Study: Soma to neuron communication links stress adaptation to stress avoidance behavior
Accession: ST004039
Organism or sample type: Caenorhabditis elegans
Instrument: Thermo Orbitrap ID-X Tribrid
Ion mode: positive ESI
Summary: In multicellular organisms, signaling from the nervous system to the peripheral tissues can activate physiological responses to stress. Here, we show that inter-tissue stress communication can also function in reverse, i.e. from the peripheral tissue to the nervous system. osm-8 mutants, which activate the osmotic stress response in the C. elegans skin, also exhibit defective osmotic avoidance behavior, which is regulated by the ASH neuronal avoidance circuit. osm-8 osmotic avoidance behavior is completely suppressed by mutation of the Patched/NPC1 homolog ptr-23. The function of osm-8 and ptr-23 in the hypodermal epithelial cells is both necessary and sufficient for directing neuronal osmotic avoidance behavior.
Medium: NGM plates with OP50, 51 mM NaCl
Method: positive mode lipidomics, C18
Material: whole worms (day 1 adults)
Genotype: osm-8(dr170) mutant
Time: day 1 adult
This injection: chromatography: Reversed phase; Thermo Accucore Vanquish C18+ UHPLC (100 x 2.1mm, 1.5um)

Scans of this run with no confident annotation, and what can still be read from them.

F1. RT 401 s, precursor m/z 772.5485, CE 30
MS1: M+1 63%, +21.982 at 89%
342.907 -> I=6
305.976 -> I=6
184.073 -> I=100 (C5H15NO4P+)
83.085 -> I=7 (C6H11+)
-> Probably PC 34:3;O, C42H78NO9P, as [M+H]+.

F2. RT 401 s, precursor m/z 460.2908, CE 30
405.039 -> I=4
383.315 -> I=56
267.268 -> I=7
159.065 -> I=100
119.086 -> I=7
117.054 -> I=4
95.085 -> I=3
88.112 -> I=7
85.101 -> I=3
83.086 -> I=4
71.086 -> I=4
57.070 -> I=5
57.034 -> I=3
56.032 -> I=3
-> By mass alone: 159.065 C7H11O4+, 119.086 C9H11+, 88.112 C5H14N+. The spectrum may be mixed.

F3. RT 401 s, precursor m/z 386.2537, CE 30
366.910 -> I=23
309.828 -> I=22
265.164 -> I=25 (C12H25O6+ loss of C8H11N)
191.917 -> I=24
88.112 -> I=100 (C5H14N+)
72.875 -> I=24
-> Best ion formula, uncertain: C20H36NO6+. The spectrum may be mixed.

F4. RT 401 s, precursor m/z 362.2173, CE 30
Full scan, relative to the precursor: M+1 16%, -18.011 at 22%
169.086 -> I=14 (C9H13O3+ loss of C8H19NO4)
157.086 -> I=19 (C8H13O3+)
141.091 -> I=15 (C8H13O2+)
139.076 -> I=9 (C8H11O2+)
137.096 -> I=11 (C9H13O+)
131.070 -> I=18 (C6H11O3+)
127.076 -> I=10 (C7H11O2+)
123.117 -> I=11 (C9H15+)
123.080 -> I=36 (C8H11O+)
121.101 -> I=11 (C9H13+)
115.075 -> I=34 (C6H11O2+)
113.060 -> I=50 (C6H9O2+)
111.080 -> I=29 (C7H11O+)
109.101 -> I=13 (C8H13+)
109.065 -> I=11 (C7H9O+)
107.086 -> I=10 (C8H11+)
104.992 -> I=22
102.127 -> I=11
101.059 -> I=50 (C5H9O2+)
99.080 -> I=13 (C6H11O+)
99.044 -> I=100 (C5H7O2+)
97.065 -> I=75 (C6H9O+)
95.086 -> I=18 (C7H11+)
93.070 -> I=12 (C7H9+)
88.112 -> I=59
85.065 -> I=15 (C5H9O+)
83.049 -> I=9 (C5H7O+)
74.096 -> I=37
73.065 -> I=14 (C4H9O+)
71.049 -> I=18 (C4H7O+)
69.070 -> I=15 (C5H9+)
60.081 -> I=17
59.060 -> I=24
59.049 -> I=18 (C3H7O+)
57.033 -> I=17 (C3H5O+)
55.054 -> I=16 (C4H7+)
-> Best ion formula, uncertain: C17H32NO7+.

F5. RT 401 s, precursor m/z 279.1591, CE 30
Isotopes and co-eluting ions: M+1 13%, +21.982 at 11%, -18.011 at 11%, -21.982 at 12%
197.161 -> I=5
166.016 -> I=4
149.023 -> I=100 (C8H5O3+ loss of C8H18O)
88.096 -> I=4
-> Best ion formula, uncertain: C16H23O4+. Class: Benzene and substituted derivatives.
Ranked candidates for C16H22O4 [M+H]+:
- Diisobutyl phthalate, CC(C)COC(=O)c1ccccc1C(=O)OCC(C)C: 26%
- Dibutyl phthalate, CCCCOC(=O)c1ccccc1C(=O)OCCCC: 5%
- Octyl hydrogen phthalate, CCCCCCCCOC(=O)c1ccccc1C(=O)O: 5%
- MEHP, CCCCC(CC)COC(=O)c1ccccc1C(=O)O: 3%
- not listed: 61%

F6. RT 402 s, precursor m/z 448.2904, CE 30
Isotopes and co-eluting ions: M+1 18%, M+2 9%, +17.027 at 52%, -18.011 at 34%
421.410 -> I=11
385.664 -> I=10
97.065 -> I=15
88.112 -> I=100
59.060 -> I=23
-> By mass alone: 97.065 C6H9O+, 88.112 C5H14N+, 59.060 C2H7N2+.

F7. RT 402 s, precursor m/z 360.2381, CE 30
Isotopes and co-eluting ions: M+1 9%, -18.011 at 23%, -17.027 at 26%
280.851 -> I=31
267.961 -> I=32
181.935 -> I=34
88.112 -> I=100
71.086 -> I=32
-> Best ion formula, uncertain: C18H34NO6+. This scan alone may not settle the call.

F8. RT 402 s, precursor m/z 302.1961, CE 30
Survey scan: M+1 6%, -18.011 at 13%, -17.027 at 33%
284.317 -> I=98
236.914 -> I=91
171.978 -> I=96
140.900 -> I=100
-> Best ion formula, uncertain: C15H28NO5+. This scan alone may not settle the call. Much of the strong signal is not assigned to this ion.

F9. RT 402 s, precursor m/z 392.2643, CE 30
379.671 -> I=5
191.217 -> I=5
168.037 -> I=5
167.034 -> I=14 (C8H7O4+)
150.026 -> I=42
149.023 -> I=100 (C8H5O3+)
113.060 -> I=9 (C6H9O2+)
97.065 -> I=9 (C6H9O+)
88.112 -> I=21 (C5H14N+)
72.879 -> I=5
72.089 -> I=5
71.086 -> I=13 (C5H11+)
57.070 -> I=11 (C4H9+)
-> Best ion formula, uncertain: C19H38NO7+. This ion alone may not settle the call. The spectrum may be mixed.

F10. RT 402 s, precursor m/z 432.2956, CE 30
341.789 -> I=28
231.876 -> I=26
123.080 -> I=31 (C8H11O+)
99.920 -> I=27
88.112 -> I=100 (C5H14N+)
59.061 -> I=35
-> Best ion formula, uncertain: C22H42NO7+. This scan alone may not settle the call. The spectrum may be mixed.

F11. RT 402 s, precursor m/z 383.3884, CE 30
259.728 -> I=43
174.002 -> I=49
123.116 -> I=69 (C9H15+)
123.041 -> I=78
109.101 -> I=55 (C8H13+)
100.112 -> I=66
95.085 -> I=90 (C7H11+)
88.112 -> I=100
81.070 -> I=90 (C6H9+)
71.085 -> I=51 (C5H11+)
57.070 -> I=46 (C4H9+)
-> Ion formula C25H51O2+; adduct and structure open. This scan alone may not settle the call. The spectrum may be mixed.
Ranked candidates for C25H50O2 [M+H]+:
- Pentacosanoic acid, CCCCCCCCCCCCCCCCCCCCCCCCC(=O)O: 22%
- Methyl tetracosanoate, CCCCCCCCCCCCCCCCCCCCCCCC(=O)OC: 10%
- 6-Hydroxy-8-pentacosanone, CCCCCCCCCCCCCCCCCC(=O)CC(O)CCCCC: 3%
- not listed: 65%

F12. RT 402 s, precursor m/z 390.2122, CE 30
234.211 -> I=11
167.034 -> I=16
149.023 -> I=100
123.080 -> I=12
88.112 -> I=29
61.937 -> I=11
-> By mass alone: 123.080 C8H11O+, 88.112 C5H14N+. The spectrum may be mixed.

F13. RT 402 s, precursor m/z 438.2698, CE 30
412.371 -> I=65
239.148 -> I=90 (C10H23O6+ loss of C10H17NO3)
133.085 -> I=90 (C6H13O3+)
97.065 -> I=70 (C6H9O+)
89.060 -> I=100 (C4H9O2+)
-> Best ion formula, uncertain: C20H40NO9+. This ion alone may not settle the call. The spectrum may be mixed.

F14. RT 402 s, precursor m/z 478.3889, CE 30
99.044 -> I=13 (C5H7O2+)
97.065 -> I=11 (C6H9O+)
88.112 -> I=100 (C5H14N+)
59.060 -> I=17
-> Best ion formula, uncertain: C29H52NO4+. The spectrum may be mixed.

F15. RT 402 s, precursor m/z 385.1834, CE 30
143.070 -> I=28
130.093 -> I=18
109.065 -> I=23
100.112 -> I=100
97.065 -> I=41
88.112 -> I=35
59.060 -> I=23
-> By mass alone: 143.070 C7H11O3+, 100.112 C6H14N+, 97.065 C6H9O+, 88.112 C5H14N+, 59.060 C2H7N2+. The spectrum may be mixed.

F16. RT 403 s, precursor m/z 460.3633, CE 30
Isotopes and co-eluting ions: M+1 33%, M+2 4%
383.316 -> I=54 (C23H43O4+ loss of C2H7NO2)
356.237 -> I=5
267.269 -> I=4
160.926 -> I=4
159.065 -> I=100 (C7H11O4+)
119.086 -> I=11 (C9H11+)
108.062 -> I=4
97.101 -> I=3
95.085 -> I=7 (C7H11+)
88.112 -> I=8
77.087 -> I=4
75.989 -> I=3
71.085 -> I=4
67.063 -> I=4
59.060 -> I=4
57.070 -> I=8 (C4H9+)
54.946 -> I=4
-> Best ion formula, uncertain: C25H50NO6+.
